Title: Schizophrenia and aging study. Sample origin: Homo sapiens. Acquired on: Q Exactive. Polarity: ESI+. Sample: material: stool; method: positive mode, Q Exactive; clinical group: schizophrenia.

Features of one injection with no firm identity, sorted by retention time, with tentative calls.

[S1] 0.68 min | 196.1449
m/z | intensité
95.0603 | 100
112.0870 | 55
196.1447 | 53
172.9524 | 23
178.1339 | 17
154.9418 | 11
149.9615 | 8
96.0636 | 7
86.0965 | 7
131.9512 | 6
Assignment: Ion C10H18N3O+, likely [M+H]+ of C10H17N3O; structure open. A better scan would help confirm this.

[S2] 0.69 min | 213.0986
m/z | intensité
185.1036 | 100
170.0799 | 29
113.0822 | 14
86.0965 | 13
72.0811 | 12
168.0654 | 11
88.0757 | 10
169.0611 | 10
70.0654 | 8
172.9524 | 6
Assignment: Tentatively CN(C=O)c1c(N)n(C)c(=O)n(C)c1=O (C8H12N4O3, [M+H]+).
Chance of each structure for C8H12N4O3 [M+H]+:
  51% CN(C=O)c1c(N)n(C)c(=O)n(C)c1=O
  49% not listed

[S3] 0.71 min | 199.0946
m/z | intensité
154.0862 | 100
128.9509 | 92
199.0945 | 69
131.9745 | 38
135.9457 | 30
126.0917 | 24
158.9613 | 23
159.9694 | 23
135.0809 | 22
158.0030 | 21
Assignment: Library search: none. No confident formula. Fragments with one fitting formula: 154.0862 C8H12NO2+, 126.0917 C7H12NO+.

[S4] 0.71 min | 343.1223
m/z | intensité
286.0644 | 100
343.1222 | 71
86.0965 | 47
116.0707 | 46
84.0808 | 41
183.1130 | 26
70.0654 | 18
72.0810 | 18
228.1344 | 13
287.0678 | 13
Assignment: Ion C17H19N4O2S+, likely [M+H]+ of C17H18N4O2S; structure open. A better scan would help confirm this.
Chance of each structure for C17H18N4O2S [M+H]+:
  31% CN1CCN(C2=Nc3ccccc3Nc3sc(C(=O)O)cc32)CC1
  69% not listed

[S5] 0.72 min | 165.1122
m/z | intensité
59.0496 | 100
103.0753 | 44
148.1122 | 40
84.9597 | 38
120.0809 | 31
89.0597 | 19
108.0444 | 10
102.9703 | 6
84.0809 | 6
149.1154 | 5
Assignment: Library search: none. No confident formula. Fragments with one fitting formula: 120.0809 C8H10N+, 103.0753 C5H11O2+, 59.0496 C3H7O+.

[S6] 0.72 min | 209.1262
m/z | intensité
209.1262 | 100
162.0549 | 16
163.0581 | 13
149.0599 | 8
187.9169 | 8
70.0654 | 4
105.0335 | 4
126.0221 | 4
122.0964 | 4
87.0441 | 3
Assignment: Best ion formula, uncertain: C9H18N2NaO2+. Another ion of the same compound would help confirm this.

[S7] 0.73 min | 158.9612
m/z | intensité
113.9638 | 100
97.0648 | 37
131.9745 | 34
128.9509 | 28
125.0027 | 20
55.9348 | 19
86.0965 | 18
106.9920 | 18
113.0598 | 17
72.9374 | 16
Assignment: Likely inorganic or metal-containing ion.

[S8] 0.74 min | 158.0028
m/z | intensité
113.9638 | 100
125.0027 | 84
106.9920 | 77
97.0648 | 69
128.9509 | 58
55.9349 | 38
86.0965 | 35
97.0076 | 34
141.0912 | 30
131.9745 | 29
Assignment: Reads as iron adduct ion (FeC5H10O2+).
